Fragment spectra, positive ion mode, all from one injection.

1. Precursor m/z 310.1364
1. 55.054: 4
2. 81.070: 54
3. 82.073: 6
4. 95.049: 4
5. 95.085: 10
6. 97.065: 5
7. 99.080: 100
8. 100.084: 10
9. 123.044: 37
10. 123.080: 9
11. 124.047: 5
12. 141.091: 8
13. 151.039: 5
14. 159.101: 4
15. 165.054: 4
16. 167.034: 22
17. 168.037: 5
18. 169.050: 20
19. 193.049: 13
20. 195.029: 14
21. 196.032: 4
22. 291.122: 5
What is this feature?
By mass alone: 169.050 C8H9O4+, 141.091 C8H13O2+, 123.080 C8H11O+, 123.044 C7H7O2+, 99.080 C6H11O+, 97.065 C6H9O+, 95.085 C7H11+, 81.070 C6H9+. It comes off at 3.6 min.

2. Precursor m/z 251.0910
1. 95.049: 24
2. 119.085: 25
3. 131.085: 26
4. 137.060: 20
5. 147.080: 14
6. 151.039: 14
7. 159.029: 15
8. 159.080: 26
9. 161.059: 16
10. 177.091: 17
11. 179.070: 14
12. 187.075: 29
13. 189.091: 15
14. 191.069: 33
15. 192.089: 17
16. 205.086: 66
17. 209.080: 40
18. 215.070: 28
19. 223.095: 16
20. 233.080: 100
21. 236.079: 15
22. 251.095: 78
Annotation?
Neutral losses: H2O to 233.080, C2H2O to 209.080, CH2O2 to 205.086, C2H4O2 to 191.069. By mass alone: 159.029 C6H7O5+, 137.060 C8H9O2+, 131.085 C10H11+, 119.085 C9H11+, 95.049 C6H7O+. It comes off at 3.6 min.

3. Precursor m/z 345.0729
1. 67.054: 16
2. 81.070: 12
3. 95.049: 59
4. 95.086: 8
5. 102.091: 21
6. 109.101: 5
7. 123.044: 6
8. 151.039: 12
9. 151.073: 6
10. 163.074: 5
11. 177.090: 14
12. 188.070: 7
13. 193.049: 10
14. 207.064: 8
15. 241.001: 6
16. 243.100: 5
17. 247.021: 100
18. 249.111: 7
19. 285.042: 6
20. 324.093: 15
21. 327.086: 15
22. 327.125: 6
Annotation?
By mass alone: 123.044 C7H7O2+, 109.101 C8H13+, 102.091 C5H12NO+, 95.086 C7H11+, 95.049 C6H7O+, 81.070 C6H9+, 67.054 C5H7+. It comes off at 3.7 min.

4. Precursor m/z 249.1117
1. 67.054: 29 = C5H7+
2. 69.033: 10 = C4H5O+
3. 83.013: 42 = C4H3O2+
4. 95.049: 100 = C6H7O+
5. 109.065: 12 = C7H9O+
6. 123.080: 10 = C8H11O+
7. 125.060: 29 = C7H9O2+
8. 127.039: 18 = C6H7O3+
9. 131.085: 14 = C10H11+
10. 137.060: 12 = C8H9O2+
11. 147.080: 8 = C10H11O+
12. 149.096: 11 = C10H13O+
13. 153.054: 46 = C8H9O3+ loss of C6H8O
14. 161.096: 6 = C11H13O+ loss of C3H4O3
15. 175.075: 28 = C11H11O2+ loss of C3H6O2
16. 175.111: 14 = C12H15O+ loss of C2H2O3
17. 181.049: 10 = C9H9O4+ loss of C5H8
18. 189.091: 7 = C12H13O2+ loss of C2H4O2
19. 203.106: 14 = C13H15O2+ loss of CH2O2
20. 207.101: 7 = C12H15O3+ loss of C2H2O
21. 231.101: 23 = C14H15O3+ loss of H2O
22. 249.112: 38 = precursor
Best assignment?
Composition C14H17O4+; not identified further. A better scan would help confirm this. It comes off at 3.7 min.

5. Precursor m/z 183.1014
1. 55.054: 4 = C4H7+
2. 57.070: 6 = C4H9+
3. 67.054: 2 = C5H7+
4. 72.081: 20
5. 83.049: 4 = C5H7O+
6. 93.033: 2 = C6H5O+ loss of C4H10O2
7. 93.070: 2 = C7H9+ loss of C3H6O3
8. 95.049: 2 = C6H7O+ loss of C4H8O2
9. 95.085: 3 = C7H11+ loss of C3H4O3
10. 100.076: 18
11. 109.101: 2 = C8H13+ loss of C2H2O3
12. 111.044: 12 = C6H7O2+ loss of C4H8O
13. 119.085: 3 = C9H11+ loss of CH2O2 + H2O
14. 123.044: 13 = C7H7O2+ loss of C3H8O
15. 123.080: 4 = C8H11O+ loss of C2H4O2
16. 125.060: 3 = C7H9O2+ loss of C3H6O
17. 137.096: 3 = C9H13O+ loss of CH2O2
18. 139.075: 2 = C8H11O2+ loss of C2H4O
19. 147.080: 2 = C10H11O+ loss of 2 H2O
20. 156.138: 2
21. 165.091: 13 = C10H13O2+ loss of H2O
22. 183.101: 100 = precursor
What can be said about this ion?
Composition C10H15O3+; not identified further. It comes off at 3.7 min.

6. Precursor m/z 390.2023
1. 67.054: 27 = C5H7+
2. 69.070: 79 = C5H9+
3. 95.049: 100 = C6H7O+
4. 120.081: 19 = C8H10N+
5. 129.066: 21 = C5H9N2O2+
6. 130.050: 16 = C5H8NO3+
7. 136.076: 8 = C8H10NO+
8. 138.055: 19 = C7H8NO2+
9. 142.050: 28 = C6H8NO3+
10. 142.086: 12 = C7H12NO2+
11. 148.076: 36 = C9H10NO+
12. 149.023: 43 = C8H5O3+
13. 166.086: 17 = C9H12NO2+
14. 207.099: 9
15. 215.106: 14 = C14H15O2+
16. 226.122: 26 = C15H16NO+
17. 231.114: 14
18. 232.133: 14 = C14H18NO2+
19. 244.133: 51 = C15H18NO2+
20. 261.159: 16 = C15H21N2O2+
21. 276.134: 13 = C14H18N3O3+
22. 390.201: 30 = precursor
Identity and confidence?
Ion formula probably C20H28N3O5+. It comes off at 3.8 min.
Possible structures for C20H27N3O5 [M+H]+ (probability): Solitumidine D, C=CC(C)(C)C(=O)Nc1ccccc1C(=O)CCNC(=O)CCC(N)C(=O)O (0.20); something else (0.80)

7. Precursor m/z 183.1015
1. 55.054: 4 = C4H7+
2. 57.070: 2 = C4H9+
3. 67.054: 2 = C5H7+
4. 72.081: 5
5. 83.049: 3 = C5H7O+
6. 93.033: 2 = C6H5O+ loss of C4H10O2
7. 93.070: 3 = C7H9+ loss of C3H6O3
8. 95.049: 3 = C6H7O+ loss of C4H8O2
9. 95.085: 3 = C7H11+ loss of C3H4O3
10. 100.076: 4
11. 109.101: 2 = C8H13+ loss of C2H2O3
12. 111.044: 13 = C6H7O2+ loss of C4H8O
13. 113.963: 2
14. 119.085: 3 = C9H11+ loss of CH2O2 + H2O
15. 123.044: 13 = C7H7O2+ loss of C3H8O
16. 123.080: 4 = C8H11O+ loss of C2H4O2
17. 125.060: 4 = C7H9O2+ loss of C3H6O
18. 137.096: 3 = C9H13O+ loss of CH2O2
19. 139.075: 3 = C8H11O2+ loss of C2H4O
20. 147.080: 2 = C10H11O+ loss of 2 H2O
21. 165.091: 13 = C10H13O2+ loss of H2O
22. 183.101: 100 = precursor
Identity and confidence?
Likely formula C10H14O3 ([M+H]+, ion C10H15O3+). It comes off at 3.9 min.

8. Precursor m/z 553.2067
1. 81.070: 67 = C6H9+
2. 83.049: 24 = C5H7O+
3. 95.049: 18 = C6H7O+
4. 95.085: 26 = C7H11+
5. 113.096: 16 = C7H13O+
6. 167.034: 100 = C8H7O4+
7. 195.029: 51 = C9H7O5+
8. 203.034: 41 = C11H7O4+
9. 233.080: 20 = C13H13O4+
10. 257.117: 24 = C16H17O3+
11. 271.095: 18
12. 275.127: 31 = C16H19O4+
13. 307.132: 21 = C20H19O3+
14. 321.148: 23 = C21H21O3+
15. 323.163: 39 = C21H23O3+
16. 342.122: 67
17. 347.080: 21
18. 349.143: 17 = C22H21O4+
19. 367.153: 17 = C22H23O5+
20. 499.174: 16 = C30H27O7+ loss of 3 H2O
21. 517.186: 33 = C30H29O8+ loss of 2 H2O
22. 553.205: 70 = precursor
Identity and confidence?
Likely formula C30H32O10 ([M+H]+, ion C30H33O10+). It comes off at 4.1 min.

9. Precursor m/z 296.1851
1. 67.054: 9 = C5H7+
2. 95.049: 60 = C6H7O+
3. 96.052: 3
4. 109.065: 8 = C7H9O+
5. 111.080: 2
6. 123.080: 3
7. 137.060: 17 = C8H9O2+
8. 139.075: 18 = C8H11O2+
9. 149.071: 2
10. 161.132: 3
11. 165.054: 48 = C9H9O3+
12. 166.058: 3
13. 177.091: 5 = C11H13O2+
14. 183.065: 55 = C9H11O4+
15. 184.068: 4
16. 189.127: 4
17. 201.076: 84
18. 202.079: 4
19. 207.137: 3
20. 233.117: 13 = C14H17O3+ loss of C2H9NO
21. 251.127: 100 = C14H19O4+ loss of C2H7N
22. 252.131: 8
Which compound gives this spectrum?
Likely formula C16H22O4 ([M+NH4]+, ion C16H26NO4+). It comes off at 4.1 min.

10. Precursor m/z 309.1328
1. 55.054: 7 = C4H7+
2. 67.054: 13 = C5H7+
3. 81.070: 69 = C6H9+
4. 95.049: 34 = C6H7O+
5. 95.085: 45 = C7H11+
6. 99.080: 100 = C6H11O+
7. 123.044: 55 = C7H7O2+
8. 123.080: 38 = C8H11O+
9. 141.091: 21 = C8H13O2+
10. 158.060: 9
11. 167.034: 13 = C8H7O4+
12. 169.049: 26 = C8H9O4+
13. 193.049: 15 = C10H9O4+
14. 195.029: 13 = C9H7O5+
15. 233.117: 8 = C14H17O3+ loss of C2H4O3
16. 245.153: 8
17. 273.185: 12
18. 290.111: 13
19. 290.211: 8
20. 291.123: 13
21. 291.193: 11
22. 309.131: 71 = precursor
Which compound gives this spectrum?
Tentatively 11-Hydroxycurvularin, CC1CCCC(O)CC(=O)c2c(O)cc(O)cc2CC(=O)O1 (C16H20O6, [M+H]+). It comes off at 4.2 min.
Possible structures for C16H20O6 [M+H]+ (probability): 11-Hydroxycurvularin, CC1CCCC(O)CC(=O)c2c(O)cc(O)cc2CC(=O)O1 (0.65); Curvulone C, CC1CCCC(CC(=O)c2c(O)cc(O)cc2CC(=O)O)O1 (0.09); Sumalactone D, CC(O)C1CCCCC(=O)c2c(O)cc(O)cc2CC(=O)O1 (0.04); something else (0.22)

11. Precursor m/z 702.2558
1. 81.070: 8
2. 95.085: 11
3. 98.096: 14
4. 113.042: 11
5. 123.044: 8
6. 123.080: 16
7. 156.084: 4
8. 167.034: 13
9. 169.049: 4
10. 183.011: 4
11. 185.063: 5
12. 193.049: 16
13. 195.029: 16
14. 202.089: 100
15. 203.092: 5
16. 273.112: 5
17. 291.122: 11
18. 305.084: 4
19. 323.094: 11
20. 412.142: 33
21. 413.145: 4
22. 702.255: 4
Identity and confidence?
By mass alone: 123.080 C8H11O+, 123.044 C7H7O2+, 98.096 C6H12N+, 95.085 C7H11+, 81.070 C6H9+. It comes off at 4.2 min.

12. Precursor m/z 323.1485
1. 55.055: 12 = C4H7+
2. 67.054: 5 = C5H7+
3. 71.049: 21 = C4H7O+
4. 79.054: 6 = C6H7+
5. 81.070: 100 = C6H9+
6. 95.085: 85 = C7H11+
7. 97.101: 12 = C7H13+
8. 99.080: 30 = C6H11O+
9. 113.096: 22 = C7H13O+
10. 123.044: 47 = C7H7O2+
11. 123.080: 83 = C8H11O+
12. 141.091: 11 = C8H13O2+
13. 151.039: 6 = C8H7O3+
14. 155.106: 42 = C9H15O2+
15. 167.034: 77 = C8H7O4+
16. 169.049: 34 = C8H9O4+
17. 173.117: 7 = C9H17O3+
18. 193.049: 17 = C10H9O4+
19. 195.029: 70 = C9H7O5+
20. 196.032: 4
21. 273.112: 9 = C16H17O4+ loss of CH6O2
22. 291.122: 12 = C16H19O5+ loss of CH4O
What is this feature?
Tentatively COC1CCCC(C)OC(=O)Cc2cc(O)cc(O)c2C(=O)C1 (C17H22O6, [M+H]+). It comes off at 4.3 min.
Possible structures for C17H22O6 [M+H]+ (probability): COC1CCCC(C)OC(=O)Cc2cc(O)cc(O)c2C(=O)C1 (0.58); COC1CCC(=O)c2c(O)cc(O)cc2CC(=O)OC(C)CC1 (0.05); something else (0.37)

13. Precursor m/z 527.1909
1. 67.054: 23 = C5H7+
2. 81.070: 8 = C6H9+
3. 83.013: 10 = C4H3O2+
4. 95.049: 100 = C6H7O+
5. 95.085: 6 = C7H11+
6. 109.065: 6 = C7H9O+
7. 123.080: 6 = C8H11O+
8. 127.039: 6 = C6H7O3+
9. 153.054: 8 = C8H9O3+
10. 175.075: 12 = C11H11O2+
11. 181.049: 11 = C9H9O4+
12. 203.106: 9 = C13H15O2+
13. 231.101: 47 = C14H15O3+
14. 233.080: 6 = C13H13O4+
15. 249.112: 25 = C14H17O4+
16. 261.075: 9 = C14H13O5+
17. 279.088: 12
18. 445.164: 6 = C27H25O6+ loss of CH6O4
19. 491.170: 7 = C28H27O8+ loss of 2 H2O
20. 509.178: 34 = C28H29O9+ loss of H2O
21. 510.181: 5
22. 527.183: 30
Annotation?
Ion formula probably C28H31O10+. Another ion of the same compound would help confirm this. It comes off at 4.3 min.

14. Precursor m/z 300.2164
1. 69.070: 20 = C5H9+
2. 81.070: 23 = C6H9+
3. 85.065: 21 = C5H9O+
4. 86.060: 34 = C4H8NO+
5. 95.049: 22 = C6H7O+
6. 95.085: 58 = C7H11+
7. 107.085: 11 = C8H11+
8. 109.101: 34 = C8H13+
9. 121.101: 15 = C9H13+
10. 123.117: 28 = C9H15+
11. 129.054: 11 = C6H9O3+
12. 137.132: 31 = C10H17+
13. 151.148: 90 = C11H19+
14. 155.052: 47
15. 161.132: 16 = C12H17+
16. 163.039: 100
17. 163.072: 18
18. 177.088: 14
19. 179.143: 39 = C12H19O+
20. 282.206: 53 = C16H28NO3+ loss of H2O
21. 283.099: 15
22. 300.216: 29 = precursor
Which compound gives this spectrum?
Composition C16H30NO4+; not identified further. It comes off at 4.4 min.

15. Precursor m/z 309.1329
1. 67.054: 3
2. 81.033: 3
3. 81.070: 9 = C6H9+
4. 95.085: 33 = C7H11+
5. 99.080: 5 = C6H11O+
6. 123.044: 100 = C7H7O2+
7. 123.080: 19 = C8H11O+
8. 124.047: 3
9. 141.091: 6 = C8H13O2+
10. 151.039: 4
11. 154.050: 6
12. 167.034: 6 = C8H7O4+
13. 169.049: 42 = C8H9O4+
14. 177.054: 3
15. 193.049: 9 = C10H9O4+
16. 195.029: 6 = C9H7O5+
17. 205.049: 3
18. 221.044: 2
19. 245.117: 3
20. 273.112: 5 = C16H17O4+ loss of 2 H2O
21. 291.122: 7 = C16H19O5+ loss of H2O
22. 292.190: 13
What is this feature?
Tentatively 11-Hydroxycurvularin, CC1CCCC(O)CC(=O)c2c(O)cc(O)cc2CC(=O)O1 or a related isomer (C16H20O6, [M+H]+). It comes off at 4.4 min.
Possible structures for C16H20O6 [M+H]+ (probability): 11-Hydroxycurvularin, CC1CCCC(O)CC(=O)c2c(O)cc(O)cc2CC(=O)O1 (0.43); Sumalactone D, CC(O)C1CCCCC(=O)c2c(O)cc(O)cc2CC(=O)O1 (0.04); Curvulone C, CC1CCCC(CC(=O)c2c(O)cc(O)cc2CC(=O)O)O1 (0.03); something else (0.50)

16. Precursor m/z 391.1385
1. 67.054: 24 = C5H7+
2. 71.086: 5 = C5H11+
3. 95.049: 100 = C6H7O+
4. 96.052: 5
5. 127.039: 13 = C6H7O3+
6. 149.023: 33 = C8H5O3+
7. 167.034: 5 = C8H7O4+
8. 177.088: 25
9. 181.049: 8 = C9H9O4+
10. 205.086: 9 = C12H13O3+
11. 207.099: 20
12. 219.101: 8 = C13H15O3+
13. 229.086: 5 = C14H13O3+
14. 237.075: 5 = C12H13O5+
15. 247.096: 5 = C14H15O4+
16. 249.112: 5 = C14H17O4+
17. 283.152: 7
18. 285.112: 5 = C17H17O4+
19. 313.107: 7 = C18H17O5+ loss of C2H6O3
20. 331.117: 8 = C18H19O6+ loss of C2H4O2
21. 373.125: 6
22. 391.136: 11 = precursor
Best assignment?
Likely formula C20H22O8 ([M+H]+, ion C20H23O8+). A better scan would help confirm this. It comes off at 4.4 min.

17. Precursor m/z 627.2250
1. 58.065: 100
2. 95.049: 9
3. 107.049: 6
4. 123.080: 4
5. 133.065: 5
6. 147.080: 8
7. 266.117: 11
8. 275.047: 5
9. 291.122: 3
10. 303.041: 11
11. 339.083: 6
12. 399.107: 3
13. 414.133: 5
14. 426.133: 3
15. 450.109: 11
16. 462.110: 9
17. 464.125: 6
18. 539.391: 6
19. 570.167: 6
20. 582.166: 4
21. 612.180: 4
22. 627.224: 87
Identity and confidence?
By mass alone: 107.049 C7H7O+, 95.049 C6H7O+, 58.065 C3H8N+. It comes off at 4.4 min.

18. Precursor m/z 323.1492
1. 55.054: 5 = C4H7+
2. 71.049: 9 = C4H7O+
3. 81.070: 40 = C6H9+
4. 95.085: 37 = C7H11+
5. 97.101: 5 = C7H13+
6. 99.080: 13 = C6H11O+
7. 105.033: 11 = C7H5O+
8. 113.096: 12 = C7H13O+
9. 123.044: 18 = C7H7O2+
10. 123.080: 32 = C8H11O+
11. 134.060: 5
12. 134.096: 100
13. 135.100: 5
14. 141.091: 4
15. 155.106: 16 = C9H15O2+
16. 162.055: 7
17. 167.034: 31 = C8H7O4+
18. 169.049: 12 = C8H9O4+
19. 193.049: 7 = C10H9O4+
20. 195.029: 26 = C9H7O5+
21. 273.112: 4
22. 291.122: 5 = C16H19O5+ loss of CH4O
What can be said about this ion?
Tentatively COC1CCCC(C)OC(=O)Cc2cc(O)cc(O)c2C(=O)C1 (C17H22O6, [M+H]+). It comes off at 4.4 min.
Possible structures for C17H22O6 [M+H]+ (probability): COC1CCCC(C)OC(=O)Cc2cc(O)cc(O)c2C(=O)C1 (0.56); COC1CCC(=O)c2c(O)cc(O)cc2CC(=O)OC(C)CC1 (0.05); something else (0.39)

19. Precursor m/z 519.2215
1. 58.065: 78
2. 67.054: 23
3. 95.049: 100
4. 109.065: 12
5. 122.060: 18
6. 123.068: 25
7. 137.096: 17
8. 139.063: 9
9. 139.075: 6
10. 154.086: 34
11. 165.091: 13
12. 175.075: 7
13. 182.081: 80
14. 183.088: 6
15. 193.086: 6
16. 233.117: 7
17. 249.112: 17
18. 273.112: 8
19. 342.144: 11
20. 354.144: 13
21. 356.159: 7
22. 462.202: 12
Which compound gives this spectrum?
Composition C27H35O10+; not identified further. A better scan would help confirm this. It comes off at 4.5 min.

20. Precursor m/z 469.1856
1. 67.054: 26 = C5H7+
2. 95.049: 100 = C6H7O+
3. 96.052: 5
4. 165.054: 5 = C9H9O3+
5. 175.075: 3
6. 181.049: 7 = C9H9O4+
7. 181.085: 2
8. 191.070: 6 = C11H11O3+
9. 193.086: 4
10. 203.106: 3
11. 207.065: 3
12. 217.085: 3
13. 219.065: 4
14. 221.081: 5 = C12H13O4+
15. 231.101: 7 = C14H15O3+
16. 233.117: 12 = C14H17O3+
17. 247.096: 3
18. 249.112: 11 = C14H17O4+
19. 339.123: 3
20. 401.121: 3
21. 451.169: 2
22. 469.183: 22 = precursor
What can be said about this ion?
Likely formula C26H28O8 ([M+H]+, ion C26H29O8+). It comes off at 4.6 min.

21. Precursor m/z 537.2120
1. 67.054: 26 = C5H7+
2. 81.070: 8 = C6H9+
3. 95.049: 100 = C6H7O+
4. 95.085: 7 = C7H11+
5. 96.052: 7
6. 167.034: 11 = C8H7O4+
7. 181.049: 8 = C9H9O4+
8. 193.086: 10 = C11H13O3+
9. 203.033: 8 = C11H7O4+
10. 212.144: 22 = C15H18N+
11. 213.146: 20
12. 247.093: 7
13. 249.111: 6 = C14H17O4+
14. 271.094: 13 = C14H13N3O3+•
15. 273.110: 20 = C14H15N3O3+•
16. 283.095: 6 = C17H15O4+
17. 289.105: 11 = C14H15N3O4+•
18. 341.100: 13 = C17H15N3O5+•
19. 341.138: 7
20. 391.153: 24 = C24H23O5+
21. 519.203: 26 = C31H27N4O4+ loss of H2O
22. 537.215: 91 = precursor
Identity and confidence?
Ion formula probably C31H29N4O5+. It comes off at 4.6 min.

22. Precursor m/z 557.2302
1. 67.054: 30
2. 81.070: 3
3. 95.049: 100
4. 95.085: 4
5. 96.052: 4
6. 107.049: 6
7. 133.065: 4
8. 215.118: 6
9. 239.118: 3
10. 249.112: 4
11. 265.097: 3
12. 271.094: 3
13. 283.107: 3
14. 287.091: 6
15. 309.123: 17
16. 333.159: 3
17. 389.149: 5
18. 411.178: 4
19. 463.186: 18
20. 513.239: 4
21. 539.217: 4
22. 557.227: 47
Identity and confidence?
By mass alone: 107.049 C7H7O+, 95.049 C6H7O+, 67.054 C5H7+. It comes off at 4.7 min.

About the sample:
Organism listed for the study: Alternaria
Acquired on: Q Exactive
Sample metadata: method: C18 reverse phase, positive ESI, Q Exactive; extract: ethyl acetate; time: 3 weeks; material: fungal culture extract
Dataset: Chemical and Genetic Fungal Diversity
